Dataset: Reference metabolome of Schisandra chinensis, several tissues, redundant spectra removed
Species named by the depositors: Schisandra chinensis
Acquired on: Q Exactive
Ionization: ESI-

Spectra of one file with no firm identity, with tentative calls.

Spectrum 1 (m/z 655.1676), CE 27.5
strong (>30%): 193.0507 [C10H9O4-] 134.0375 [C8H6O2-•] 191.0564 [C7H11O6-] 367.1028
medium (5-30%): 125.0245 [C6H5O3-] 137.0246 [C7H5O3-] 289.0710 155.0355 [C7H7O4-] 93.0346 [C6H5O-] 194.0531
Best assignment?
Best ion formula, uncertain: C32H31O15-.

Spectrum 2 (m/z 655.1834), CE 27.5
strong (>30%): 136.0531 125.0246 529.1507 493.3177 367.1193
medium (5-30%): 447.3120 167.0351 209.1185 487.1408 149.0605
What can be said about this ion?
Low-mass fragments fit 125.0246 C6H5O3-. Ranked ion formulas (unconfirmed): C36H31O12- (79% of fragment height).

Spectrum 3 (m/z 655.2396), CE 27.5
strong (>30%): 59.0138 [C2H3O2-]
medium (5-30%): 99.0452 [C5H7O2-]
weak (<5%): 69.0892 69.0850
Which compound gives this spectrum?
Best ion formula, uncertain: C34H39O13-.

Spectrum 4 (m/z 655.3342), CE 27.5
strong (>30%): 209.1185 [C12H17O3-]
medium (5-30%): 227.1292 [C12H19O4-] 210.1218
weak (<5%): 253.0931 [C9H17O8-] 83.0503 163.1131 637.3233 59.0139 165.1286 171.1029
Best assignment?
Likely formula C33H52O13 ([M-H]-, ion C33H51O13-).

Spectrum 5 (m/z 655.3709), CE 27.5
strong (>30%): 209.1185 [C12H17O3-] 655.3708 [precursor]
medium (5-30%): 136.0532 [C8H8O2-•] 493.3179 [C28H45O7-] 149.0610 [C9H9O2-] 227.1288 [C12H19O4-] 210.1221 162.0689 191.1079 [C12H15O2-] 61.9884
What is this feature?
Likely formula C34H56O12 ([M-H]-, ion C34H55O12-).

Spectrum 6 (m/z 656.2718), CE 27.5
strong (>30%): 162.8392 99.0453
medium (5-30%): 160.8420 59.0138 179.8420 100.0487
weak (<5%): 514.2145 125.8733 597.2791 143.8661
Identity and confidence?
Low-mass fragments fit 99.0453 C5H7O2-, 59.0138 C2H3O2-.

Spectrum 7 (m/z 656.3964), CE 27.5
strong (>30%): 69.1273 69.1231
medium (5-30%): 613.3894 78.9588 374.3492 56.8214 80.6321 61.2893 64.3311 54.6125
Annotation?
Best ion formula, uncertain: C31H63NO9PS-. Some main peaks are unassigned, so the spectrum may be mixed.

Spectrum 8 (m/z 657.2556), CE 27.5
strong (>30%): 59.0138 [C2H3O2-]
medium (5-30%): 99.0453 [C5H7O2-] 101.0610 [C5H9O2-] 61.9883
weak (<5%): 69.0456 69.0414 78.9592 121.0296
What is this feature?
Best ion formula, uncertain: C34H41O13-.
Ranked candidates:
  Taxuspinanane B, C=C1C(O)CC(OC(C)=O)C2(C)C(OC(C)=O)C(OC(=O)c3ccccc3)C3=C(C)C(=O)CC3(C(C)(C)O)C(OC(C)=O)C12 as [M+HCOO]- (0.20)
  CC(=O)OC1CC(OC(C)=O)C23COC(O)C1(C)C2CC(OC(C)=O)C1(C)C3C(=O)C(OC(C)=O)C2(C)C(c3ccoc3)CC3OC321 as [M-H]- (0.14)
  C=C1C(=O)CC(OC(C)=O)C2(C)C(OC(C)=O)C(OC(=O)c3ccccc3)C3=C(C)C(O)CC3(C(C)(C)O)C(OC(C)=O)C12 as [M+HCOO]- (0.13)
  not listed (0.53)

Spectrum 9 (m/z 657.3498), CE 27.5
strong (>30%): 211.1340 [C12H19O3-] 209.1184 [C12H17O3-]
medium (5-30%): 227.1290 [C12H19O4-] 253.0931 [C9H17O8-] 183.1392 [C11H19O2-] 212.1375 210.1218
weak (<5%): 83.0502 447.2228 69.0095
What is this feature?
Likely formula C33H54O13 ([M-H]-, ion C33H53O13-).

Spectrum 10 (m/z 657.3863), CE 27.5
strong (>30%): 657.3857 [precursor] 136.0532 [C8H8O2-•]
medium (5-30%): 495.3329 [C28H47O7-] 165.0923 [C10H13O2-] 449.3274 [C27H45O5-] 96.9603 149.0610 [C9H9O2-] 329.2334 [C18H33O5-] 164.0845 [C10H12O2-•]
weak (<5%): 150.0689 [C9H10O2-•]
Identity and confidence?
Likely formula C34H58O12 ([M-H]-, ion C34H57O12-).

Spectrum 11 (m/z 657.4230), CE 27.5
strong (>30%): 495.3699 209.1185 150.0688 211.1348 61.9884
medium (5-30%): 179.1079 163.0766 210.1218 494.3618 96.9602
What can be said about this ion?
Losses from the precursor: C6H10O5 to 495.3699. Ranked ion formulas (unconfirmed): C36H57N4O7- (89% of fragment height).

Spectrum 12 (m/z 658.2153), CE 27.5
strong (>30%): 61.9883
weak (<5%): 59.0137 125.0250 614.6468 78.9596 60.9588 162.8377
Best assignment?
Ranked ion formulas (unconfirmed): C32H36NO14- (71% of fragment height).

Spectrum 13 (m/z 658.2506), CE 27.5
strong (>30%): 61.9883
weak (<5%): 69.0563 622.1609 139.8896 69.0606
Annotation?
Ranked ion formulas (unconfirmed): C33H40NO13- (69% of fragment height).

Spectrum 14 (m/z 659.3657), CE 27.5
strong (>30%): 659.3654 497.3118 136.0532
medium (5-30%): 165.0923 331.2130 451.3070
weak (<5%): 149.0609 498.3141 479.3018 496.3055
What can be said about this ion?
Losses from the precursor: C6H12O6 to 479.3018. Ranked ion formulas (unconfirmed): C33H55O13- (87% of fragment height); C34H51N4O9- (94% of fragment height). Under C33H55O13-: peaks explained: 497.3118 C27H45O8-, 479.3018 C27H43O7-, 451.3070 C26H43O6-, 331.2130 C17H31O6-, 165.0923 C10H13O2-, 149.0609 C9H9O2-.

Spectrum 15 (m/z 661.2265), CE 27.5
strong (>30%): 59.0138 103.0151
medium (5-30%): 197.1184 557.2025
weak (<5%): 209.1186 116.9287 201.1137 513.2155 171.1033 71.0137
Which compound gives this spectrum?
Low-mass fragments fit 59.0138 C2H3O2-. Ranked ion formulas (unconfirmed): C31H37N2O14- (84% of fragment height).

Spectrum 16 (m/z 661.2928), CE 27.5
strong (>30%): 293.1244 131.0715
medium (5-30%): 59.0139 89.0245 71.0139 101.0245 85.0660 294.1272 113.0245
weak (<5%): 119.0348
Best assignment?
Ranked ion formulas (unconfirmed): C27H49O18- (94% of fragment height); C28H45N4O14- (97% of fragment height). Under C27H49O18-: main product ions: 293.1244 C12H21O8-, 131.0715 C6H11O3-, 113.0245 C5H5O3-, 101.0245 C4H5O3-, 89.0245 C3H5O3-, 85.0660 C5H9O-, 71.0139 C3H3O2-, 59.0139 C2H3O2-.

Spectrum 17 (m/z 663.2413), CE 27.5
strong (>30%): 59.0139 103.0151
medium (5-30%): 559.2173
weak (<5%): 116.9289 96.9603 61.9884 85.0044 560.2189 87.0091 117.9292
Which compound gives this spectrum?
Low-mass fragments fit 59.0139 C2H3O2-. Ranked ion formulas (unconfirmed): C32H43N2O9S2- (81% of fragment height).

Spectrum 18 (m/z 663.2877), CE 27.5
strong (>30%): 457.2443 [C23H37O9-] 59.0139 [C2H3O2-] 415.2334 [C21H35O8-]
medium (5-30%): 458.2477 71.0139 [C3H3O2-] 103.0151 69.0032 397.2231 [C21H33O7-] 101.0245 [C4H5O3-] 85.0295 [C4H5O2-]
Best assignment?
Best ion formula, uncertain: C30H47O16-.

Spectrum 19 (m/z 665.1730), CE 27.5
strong (>30%): 665.1719 [precursor] 314.0432 [C16H10O7-•] 299.0197 315.0510 [C16H11O7-] 271.0250 243.0301 [C13H7O5-]
medium (5-30%): 96.9602 300.0272 [C15H8O7-•] 285.0409 [C15H9O6-] 255.0302
Best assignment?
Tentatively COc1cc(-c2oc3cc(O)cc(O)c3c(=O)c2OC2OC(COC3OC(C)C(O)C(O)C3O)C(O)C(O)C2OC(C)=O)ccc1O or a related isomer (C30H34O17, [M-H]-).
Ranked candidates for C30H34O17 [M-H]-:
  COc1cc(-c2oc3cc(O)cc(O)c3c(=O)c2OC2OC(COC3OC(C)C(O)C(O)C3O)C(O)C(O)C2OC(C)=O)ccc1O (0.13)
  not listed (0.87)

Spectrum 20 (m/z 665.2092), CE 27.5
strong (>30%): 191.0562 [C7H11O6-]
medium (5-30%): 337.0923 93.0346 [C6H5O-] 163.0403 [C9H7O3-] 87.0090 [C3H3O3-] 119.0506 [C8H7O-] 192.0591
weak (<5%): 85.0295 [C4H5O2-] 173.0452 [C7H9O5-] 111.0452
Identity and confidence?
Best ion formula, uncertain: C31H37O16-.

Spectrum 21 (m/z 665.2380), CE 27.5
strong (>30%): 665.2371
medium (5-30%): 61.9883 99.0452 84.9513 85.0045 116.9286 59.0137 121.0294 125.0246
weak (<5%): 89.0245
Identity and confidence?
Low-mass fragments fit 125.0246 C6H5O3-, 99.0452 C5H7O2-, 89.0245 C3H5O3-, 59.0137 C2H3O2-. Possible markers: 89.0245 (lactate).

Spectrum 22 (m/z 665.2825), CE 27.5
strong (>30%): 59.0138 [C2H3O2-]
medium (5-30%): 563.2502 [C29H39O11-] 61.9884 605.2609 [C31H41O12- loss of C2H4O2]
weak (<5%): 564.2527 503.3402 535.2529 72.9932 [C2HO3-] 125.0247 [C6H5O3-] 87.0086
What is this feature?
Best ion formula, uncertain: C33H45O14-.

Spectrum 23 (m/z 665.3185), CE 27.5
strong (>30%): 139.0766 [C8H11O2-] 279.1240 [C15H19O5-] 205.1234 [C13H17O2-]
medium (5-30%): 168.0793 [C9H12O3-•] 187.1130 [C13H15O-] 124.0531 [C7H8O2-•] 169.0872 [C9H13O3-] 122.0375 [C7H6O2-•] 137.0610 [C8H9O2-] 57.0345 [C3H5O-]
Which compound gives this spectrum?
Best ion formula, uncertain: C34H49O13-.

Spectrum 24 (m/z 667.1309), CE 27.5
strong (>30%): 125.0246 [C6H5O3-] 88.9882 [C2HO4-] 289.0719 [C15H13O6-] 407.0771 [C22H15O8-] 425.0882 [C22H17O9-]
medium (5-30%): 577.1351 [C30H25O12- loss of C2H2O4] 161.0244 [C9H5O3-] 60.9931 [CHO3-] 137.0247 [C7H5O3-] 109.0295 [C6H5O2-]
Identity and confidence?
Likely formula C31H26O14 ([M+HCOO]-, ion C32H27O16-).
Ranked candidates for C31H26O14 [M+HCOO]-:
  O=C(O)OC1Cc2c(O)cc(O)c(C3c4c(O)cc(O)cc4OC(c4ccc(O)c(O)c4)C3O)c2OC1c1ccc(O)c(O)c1 (in silico) (0.12)
  not listed (0.88)

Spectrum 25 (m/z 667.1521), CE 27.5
strong (>30%): 316.0225 [C15H8O8-•] 667.1517 [precursor] 271.0248
medium (5-30%): 287.0200 317.0283 214.0272 270.0172 242.0220 259.0251 [C13H7O6-] 151.0038
Identity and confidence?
Tentatively myricetin 3-O-[(6-O-acetyl-glucosyl)-(1->2)-rhamnoside], CC(=O)OCC1OC(OC2C(Oc3c(-c4cc(O)c(O)c(O)c4)oc4cc(O)cc(O)c4c3=O)OC(C)C(O)C2O)C(O)C(O)C1O or a related isomer (C29H32O18, [M-H]-).
Ranked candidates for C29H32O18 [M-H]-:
  myricetin 3-O-[(6-O-acetyl-glucosyl)-(1->2)-rhamnoside], CC(=O)OCC1OC(OC2C(Oc3c(-c4cc(O)c(O)c(O)c4)oc4cc(O)cc(O)c4c3=O)OC(C)C(O)C2O)C(O)C(O)C1O (0.31)
  CC(=O)OCC1OC(Oc2c(-c3cc(O)c(O)c(O)c3)oc3cc(O)cc(O)c3c2=O)C(OC2OC(C)C(O)C(O)C2O)C(O)C1O (in silico) (0.03)
  not listed (0.66)

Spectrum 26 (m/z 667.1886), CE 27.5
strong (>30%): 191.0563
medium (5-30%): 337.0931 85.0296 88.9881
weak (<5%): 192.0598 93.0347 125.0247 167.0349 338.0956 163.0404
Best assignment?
Low-mass fragments fit 85.0296 C4H5O2-. Ranked ion formulas (unconfirmed): C22H39N2O19S- (95% of fragment height).

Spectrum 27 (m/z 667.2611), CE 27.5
strong (>30%): 59.0138 [C2H3O2-] 163.0614 [C6H11O5-] 101.0245 [C4H5O3-] 341.1395 [C20H21O5-] 311.0928 [C18H15O5-] 73.0295 [C3H5O2-] 205.0717 [C8H13O6-] 71.0138 [C3H3O2-] 326.1161 [C19H18O5-•] 103.0402 [C4H7O3-]
Which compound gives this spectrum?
Tentatively COc1cc(C2Oc3c(OC)cc(CCCO)cc3C2COC2OC(COC3OC(C)C(O)C(O)C3O)C(O)C(O)C2O)ccc1O or a related isomer (C32H44O15, [M-H]-).
Ranked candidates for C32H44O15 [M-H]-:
  COc1cc(C2Oc3c(OC)cc(CCCO)cc3C2COC2OC(COC3OC(C)C(O)C(O)C3O)C(O)C(O)C2O)ccc1O (0.16)
  COc1cc(C2c3cc(O)c(OC)cc3CC(CO)C2COC2OC(COC3OC(C)C(O)C(O)C3O)C(O)C(O)C2O)ccc1O (0.03)
  not listed (0.81)

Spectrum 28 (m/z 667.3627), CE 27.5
strong (>30%): 469.3325 [C30H45O4-] 171.1028 [C9H15O3-]
medium (5-30%): 277.2178 [C18H29O2-] 470.3328 [C31H47ClO-•] 631.3837 451.3253 61.9882
weak (<5%): 299.0218 425.3490 59.0141
What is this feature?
Best ion formula, uncertain: C36H56ClO9-.

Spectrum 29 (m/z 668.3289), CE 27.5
strong (>30%): 493.2809 [C27H41O8-]
medium (5-30%): 71.0138 [C3H3O2-] 101.0244 [C4H5O3-] 625.3226 [C32H49O12- loss of HNCO] 161.0458 [C6H9O5-] 131.0350 [C5H7O4-] 85.0295 [C4H5O2-] 494.2846 59.0139 [C2H3O2-] 113.0247 [C5H5O3-]
Identity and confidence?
Best ion formula, uncertain: C33H50NO13-.

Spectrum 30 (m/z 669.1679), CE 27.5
strong (>30%): 191.0562 [C7H11O6-] 315.0726 [C13H15O9-]
medium (5-30%): 108.0218 [C6H4O2-•] 152.0115 [C7H4O4-•] 353.0872 153.0196 [C7H5O4-] 85.0295 [C4H5O2-] 109.0300 [C6H5O2-] 192.0594
weak (<5%): 93.0348
What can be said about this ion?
Best ion formula, uncertain: C29H33O18-.

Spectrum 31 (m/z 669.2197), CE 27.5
strong (>30%): 99.0453 [C5H7O2-]
medium (5-30%): 59.0138 [C2H3O2-]
weak (<5%): 69.0482 609.1991 61.9884 100.0489 481.1507 469.3325 427.1037 209.1187
Which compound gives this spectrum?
Best ion formula, uncertain: C34H37O14-.

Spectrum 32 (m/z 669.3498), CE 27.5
strong (>30%): 209.1185 [C12H17O3-] 223.1341 [C13H19O3-]
medium (5-30%): 227.1292 [C12H19O4-] 253.0930 [C9H17O8-] 195.1391 [C12H19O2-] 205.1235 [C13H17O2-] 459.2238 [C22H35O10-] 224.1375 210.1216 59.0138 [C2H3O2-]
Best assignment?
Best ion formula, uncertain: C34H53O13-.

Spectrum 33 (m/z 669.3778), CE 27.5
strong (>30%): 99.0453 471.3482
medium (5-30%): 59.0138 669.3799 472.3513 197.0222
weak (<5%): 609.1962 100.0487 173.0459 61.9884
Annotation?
Low-mass fragments fit 99.0453 C5H7O2-, 59.0138 C2H3O2-.

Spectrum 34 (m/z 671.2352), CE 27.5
strong (>30%): 59.0138 [C2H3O2-] 99.0453 [C5H7O2-]
medium (5-30%): 72.9931 [C2HO3-] 209.1182 [C12H17O3-] 529.2073 [C28H33O10-] 511.1989 [C28H31O9-] 501.2133 [C27H33O9-]
weak (<5%): 137.0611 [C8H9O2-] 115.0403 207.1028
Which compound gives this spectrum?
Best ion formula, uncertain: C34H39O14-.
